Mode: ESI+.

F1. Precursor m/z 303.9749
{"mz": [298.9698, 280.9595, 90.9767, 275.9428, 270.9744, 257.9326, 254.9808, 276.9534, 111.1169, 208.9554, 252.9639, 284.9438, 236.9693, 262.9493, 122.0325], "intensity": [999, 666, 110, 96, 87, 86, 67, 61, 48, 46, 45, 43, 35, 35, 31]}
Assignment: Likely inorganic or metal-containing ion. (p = 0.65). Retention time: 35 s.

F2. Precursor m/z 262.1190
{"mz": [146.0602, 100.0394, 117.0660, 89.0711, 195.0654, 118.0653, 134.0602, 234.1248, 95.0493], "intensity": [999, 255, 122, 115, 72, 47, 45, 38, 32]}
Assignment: C13H16N3O3+; most likely C13H15N3O3 as [M+H]+. No structure assigned. (p = 0.77). Retention time: 237 s.

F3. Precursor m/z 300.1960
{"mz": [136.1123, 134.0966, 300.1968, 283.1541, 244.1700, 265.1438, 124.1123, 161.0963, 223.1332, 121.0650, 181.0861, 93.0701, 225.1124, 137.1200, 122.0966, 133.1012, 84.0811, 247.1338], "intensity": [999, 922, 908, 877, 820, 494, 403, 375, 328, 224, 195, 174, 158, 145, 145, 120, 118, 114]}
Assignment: Composition C19H26NO2+; not identified further. This scan alone may not settle the call. (p = 0.92). Retention time: 406 s.

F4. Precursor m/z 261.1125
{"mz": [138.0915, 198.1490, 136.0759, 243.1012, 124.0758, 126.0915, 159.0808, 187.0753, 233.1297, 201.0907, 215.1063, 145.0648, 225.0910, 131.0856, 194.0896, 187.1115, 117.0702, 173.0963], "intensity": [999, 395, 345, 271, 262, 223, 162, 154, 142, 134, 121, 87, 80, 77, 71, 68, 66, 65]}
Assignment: Neutral losses: H2O to 243.1012, CH2O2 to 215.1063, C2H4O2 to 201.0907. Composition C15H17O4+; not identified further. Much of the strong signal is not assigned to this ion. Retention time: 340 s.

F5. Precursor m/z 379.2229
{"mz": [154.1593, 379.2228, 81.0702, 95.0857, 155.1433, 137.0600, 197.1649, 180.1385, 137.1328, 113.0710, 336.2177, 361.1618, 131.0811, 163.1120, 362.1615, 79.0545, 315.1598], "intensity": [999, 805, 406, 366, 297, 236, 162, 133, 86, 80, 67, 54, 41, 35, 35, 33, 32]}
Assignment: Ion formula probably C20H31N2O5+. (p = 0.57). Retention time: 393 s.

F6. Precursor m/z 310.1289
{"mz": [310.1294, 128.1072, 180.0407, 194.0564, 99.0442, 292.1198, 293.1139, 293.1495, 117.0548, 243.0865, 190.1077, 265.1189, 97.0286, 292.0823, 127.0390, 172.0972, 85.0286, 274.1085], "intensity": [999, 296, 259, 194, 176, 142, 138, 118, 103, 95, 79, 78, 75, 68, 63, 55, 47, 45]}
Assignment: Neutral losses: 2 H2O to 274.1085. Ion formula probably C15H20NO6+. (p = 0.56). Retention time: 150 s.

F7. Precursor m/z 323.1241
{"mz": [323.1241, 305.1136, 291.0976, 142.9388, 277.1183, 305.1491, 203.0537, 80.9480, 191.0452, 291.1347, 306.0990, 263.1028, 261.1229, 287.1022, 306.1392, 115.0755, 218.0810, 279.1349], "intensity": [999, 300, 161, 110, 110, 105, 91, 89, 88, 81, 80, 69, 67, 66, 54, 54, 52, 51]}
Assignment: Neutral losses: H2O to 305.1136, CH4O to 291.0976, CH2O2 to 277.1183, C2H4O2 to 263.1028. Ion formula probably C15H19N2O6+. (p = 0.86). Retention time: 45 s.

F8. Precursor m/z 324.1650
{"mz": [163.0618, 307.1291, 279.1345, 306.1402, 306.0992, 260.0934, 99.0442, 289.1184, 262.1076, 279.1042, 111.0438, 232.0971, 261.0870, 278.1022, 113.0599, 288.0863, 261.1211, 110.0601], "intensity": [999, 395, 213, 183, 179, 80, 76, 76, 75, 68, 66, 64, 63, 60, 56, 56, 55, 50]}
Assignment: Small ions: 113.0599 C6H9O2+, 111.0438 C6H7O2+, 110.0601 C6H8NO+, 99.0442 C5H7O2+. Retention time: 121 s.

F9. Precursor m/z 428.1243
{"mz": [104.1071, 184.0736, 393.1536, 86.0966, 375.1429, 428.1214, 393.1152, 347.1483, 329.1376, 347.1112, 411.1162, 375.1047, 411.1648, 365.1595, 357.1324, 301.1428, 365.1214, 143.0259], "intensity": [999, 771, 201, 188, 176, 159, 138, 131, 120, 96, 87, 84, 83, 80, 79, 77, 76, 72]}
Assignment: Small ions: 104.1071 C5H14NO+, 86.0966 C5H12N+. Possible markers: 104.1071 (choline). Retention time: 267 s.

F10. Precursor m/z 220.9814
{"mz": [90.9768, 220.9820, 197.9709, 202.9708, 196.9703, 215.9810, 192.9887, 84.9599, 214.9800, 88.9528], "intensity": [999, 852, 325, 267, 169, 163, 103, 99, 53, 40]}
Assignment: Likely inorganic or metal-containing ion. (p = 0.80). Retention time: 35 s.

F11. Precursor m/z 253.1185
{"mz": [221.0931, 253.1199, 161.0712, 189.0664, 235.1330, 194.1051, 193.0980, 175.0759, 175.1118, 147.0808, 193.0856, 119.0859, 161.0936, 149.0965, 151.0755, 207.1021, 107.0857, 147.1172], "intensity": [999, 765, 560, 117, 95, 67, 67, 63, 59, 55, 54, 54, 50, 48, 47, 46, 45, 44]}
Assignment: Neutral losses: CH4O to 221.0931. C12H17N2O4+; most likely C12H16N2O4 as [M+H]+. No structure assigned. (p = 0.80). Retention time: 336 s.

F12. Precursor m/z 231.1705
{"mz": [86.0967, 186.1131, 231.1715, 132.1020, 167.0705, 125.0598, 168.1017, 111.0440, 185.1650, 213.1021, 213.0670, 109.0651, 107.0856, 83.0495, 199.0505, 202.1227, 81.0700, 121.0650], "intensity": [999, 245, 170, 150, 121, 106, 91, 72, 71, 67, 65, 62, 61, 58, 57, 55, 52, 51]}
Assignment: Neutral losses: C2H7N to 186.1131. C11H23N2O3+; most likely C11H22N2O3 as [M+H]+. No structure assigned. This scan alone may not settle the call. (p = 0.76). Retention time: 137 s.

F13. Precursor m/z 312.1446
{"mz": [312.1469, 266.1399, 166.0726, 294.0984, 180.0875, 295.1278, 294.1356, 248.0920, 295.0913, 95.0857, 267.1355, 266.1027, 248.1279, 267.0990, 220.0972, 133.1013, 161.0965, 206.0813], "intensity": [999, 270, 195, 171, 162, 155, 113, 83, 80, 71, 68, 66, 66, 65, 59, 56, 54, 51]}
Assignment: Neutral losses: CH2O2 to 266.1399, C2H6O to 266.1027, CH2O2 + H2O to 248.1279. Small ions: 166.0726 C6H8N5O+, 133.1013 C10H13+, 95.0857 C7H11+. Retention time: 45 s.

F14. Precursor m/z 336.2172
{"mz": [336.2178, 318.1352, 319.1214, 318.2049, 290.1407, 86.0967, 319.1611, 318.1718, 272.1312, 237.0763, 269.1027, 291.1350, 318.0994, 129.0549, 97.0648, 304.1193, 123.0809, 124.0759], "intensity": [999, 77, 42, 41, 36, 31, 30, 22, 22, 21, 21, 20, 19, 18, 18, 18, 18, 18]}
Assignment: Ion formula probably C19H30NO4+. Retention time: 247 s.

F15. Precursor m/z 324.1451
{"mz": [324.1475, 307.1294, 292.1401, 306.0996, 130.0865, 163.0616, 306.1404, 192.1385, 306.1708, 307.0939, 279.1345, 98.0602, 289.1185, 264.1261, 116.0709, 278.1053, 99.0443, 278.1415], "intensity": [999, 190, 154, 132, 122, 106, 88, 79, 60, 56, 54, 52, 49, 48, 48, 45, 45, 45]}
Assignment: Small ions: 130.0865 C6H12NO2+, 116.0709 C5H10NO2+, 99.0443 C5H7O2+, 98.0602 C5H8NO+. Retention time: 41 s.

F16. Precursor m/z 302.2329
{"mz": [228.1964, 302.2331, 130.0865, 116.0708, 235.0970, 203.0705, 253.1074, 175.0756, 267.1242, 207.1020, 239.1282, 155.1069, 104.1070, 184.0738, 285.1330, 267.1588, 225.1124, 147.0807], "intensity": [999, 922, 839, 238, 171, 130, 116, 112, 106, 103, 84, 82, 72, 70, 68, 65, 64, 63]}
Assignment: C16H32NO4+; most likely C16H31NO4 as [M+H]+. No structure assigned. (p = 0.76). Retention time: 387 s.

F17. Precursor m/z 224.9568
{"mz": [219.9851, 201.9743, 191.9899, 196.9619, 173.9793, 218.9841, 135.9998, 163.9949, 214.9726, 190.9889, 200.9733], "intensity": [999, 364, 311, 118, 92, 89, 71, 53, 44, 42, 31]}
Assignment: Likely inorganic or metal-containing ion. (p = 0.80). Retention time: 34 s.

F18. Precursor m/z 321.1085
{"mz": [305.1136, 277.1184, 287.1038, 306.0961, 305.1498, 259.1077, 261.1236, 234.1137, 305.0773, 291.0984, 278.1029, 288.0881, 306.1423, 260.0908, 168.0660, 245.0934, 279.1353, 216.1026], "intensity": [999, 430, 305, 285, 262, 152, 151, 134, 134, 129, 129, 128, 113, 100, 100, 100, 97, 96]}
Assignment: Neutral losses: CH2O to 291.0984, HNCO to 278.1029, CO2 to 277.1184. Ion formula probably C15H17N2O6+. Another ion of the same compound would help confirm this. Retention time: 112 s.

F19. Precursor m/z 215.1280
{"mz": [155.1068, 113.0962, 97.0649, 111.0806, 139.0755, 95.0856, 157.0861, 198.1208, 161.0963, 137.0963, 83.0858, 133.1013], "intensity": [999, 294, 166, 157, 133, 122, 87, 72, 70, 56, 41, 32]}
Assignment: Neutral losses: C2H4O2 to 155.1068. Tentatively 8,10-dioxoundecanoic acid, CC(=O)CC(=O)CCCCCCC(=O)O (C11H18O4, [M+H]+). Likely class: Keto acids and derivatives. (p = 0.60). Retention time: 290 s.
Candidates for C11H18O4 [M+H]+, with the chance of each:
60% 8,10-dioxoundecanoic acid, CC(=O)CC(=O)CCCCCCC(=O)O
3% 6,8-dioxononyl acetate, CC(=O)CC(=O)CCCCCOC(C)=O
37% not listed

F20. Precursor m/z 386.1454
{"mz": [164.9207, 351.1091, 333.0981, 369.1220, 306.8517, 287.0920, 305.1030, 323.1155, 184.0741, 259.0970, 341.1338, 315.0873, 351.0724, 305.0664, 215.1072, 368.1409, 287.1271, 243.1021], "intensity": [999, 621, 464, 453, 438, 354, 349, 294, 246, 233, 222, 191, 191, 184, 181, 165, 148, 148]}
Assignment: Neutral losses: H2O + NH3 to 351.1091. C17H24NO9+; most likely C17H20O9 as [M+NH4]+. No structure assigned. (p = 0.90). Retention time: 45 s.

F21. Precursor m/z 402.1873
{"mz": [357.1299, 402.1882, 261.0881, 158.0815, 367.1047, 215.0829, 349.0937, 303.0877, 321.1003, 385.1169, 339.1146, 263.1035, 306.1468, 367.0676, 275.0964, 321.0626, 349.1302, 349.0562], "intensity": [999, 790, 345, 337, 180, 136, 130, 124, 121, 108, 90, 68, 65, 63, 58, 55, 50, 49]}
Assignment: Neutral losses: C2H7N to 357.1299. Small ions: 158.0815 C7H12NO3+. Retention time: 64 s.

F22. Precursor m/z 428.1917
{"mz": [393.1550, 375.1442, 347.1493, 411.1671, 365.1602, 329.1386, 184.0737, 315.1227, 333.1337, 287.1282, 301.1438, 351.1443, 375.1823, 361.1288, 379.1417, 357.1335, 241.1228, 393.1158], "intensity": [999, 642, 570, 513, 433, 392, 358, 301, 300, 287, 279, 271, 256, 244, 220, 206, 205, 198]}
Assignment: Neutral losses: H2O + NH3 to 393.1550. Formula candidates: C20H30NO9+ (score 0.84, explains 78%). The first would be C20H26O9 as [M+NH4]+. Retention time: 316 s.

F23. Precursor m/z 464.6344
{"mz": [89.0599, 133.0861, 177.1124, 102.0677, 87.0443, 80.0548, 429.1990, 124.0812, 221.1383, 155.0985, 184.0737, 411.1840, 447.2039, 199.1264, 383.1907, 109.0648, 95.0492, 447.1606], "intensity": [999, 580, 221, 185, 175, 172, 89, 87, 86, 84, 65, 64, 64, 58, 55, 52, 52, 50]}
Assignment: Small ions: 133.0861 C6H13O3+, 109.0648 C7H9O+, 95.0492 C6H7O+, 89.0599 C4H9O2+, 87.0443 C4H7O2+. Possible markers: 133.0861 (polyethylene glycol unit), 89.0599 (polyethylene glycol unit). Retention time: 355 s.

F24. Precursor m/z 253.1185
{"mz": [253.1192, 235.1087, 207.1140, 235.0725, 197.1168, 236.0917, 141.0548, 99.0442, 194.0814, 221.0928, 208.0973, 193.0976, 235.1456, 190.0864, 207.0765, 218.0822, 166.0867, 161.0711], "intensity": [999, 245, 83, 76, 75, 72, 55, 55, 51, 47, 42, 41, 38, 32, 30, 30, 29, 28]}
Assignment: Neutral losses: NH3 to 236.0917, H2O to 235.1087, CH4O to 221.0928, CH2O2 to 207.1140. C12H17N2O4+; most likely C12H16N2O4 as [M+H]+. No structure assigned. (p = 0.79). Retention time: 90 s.

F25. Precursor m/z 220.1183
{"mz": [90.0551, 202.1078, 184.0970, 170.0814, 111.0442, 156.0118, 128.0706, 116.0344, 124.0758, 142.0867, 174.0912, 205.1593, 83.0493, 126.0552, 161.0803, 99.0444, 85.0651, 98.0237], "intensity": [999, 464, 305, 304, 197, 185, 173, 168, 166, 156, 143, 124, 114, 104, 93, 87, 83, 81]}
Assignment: Neutral losses: H2O to 202.1078, 2 H2O to 184.0970. Likely pantothenic acid, CC(C)(CO)C(O)C(=O)NCCC(=O)O (C9H17NO5, [M+H]+). (p = 0.78). Retention time: 112 s.
Candidates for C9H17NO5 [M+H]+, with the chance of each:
78% pantothenic acid, CC(C)(CO)C(O)C(=O)NCCC(=O)O
8% 2-[(2,4-dihydroxy-3,3-dimethylbutanoyl)amino]propanoic acid, CC(NC(=O)C(O)C(C)(C)CO)C(=O)O
14% not listed

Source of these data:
Source given for the study: Ocean Environmental Samples
Instrument: Q Exactive
Method: Q Exactive
Data set: 220420 EcoHABMBARI0421 EnvMetabOrbi
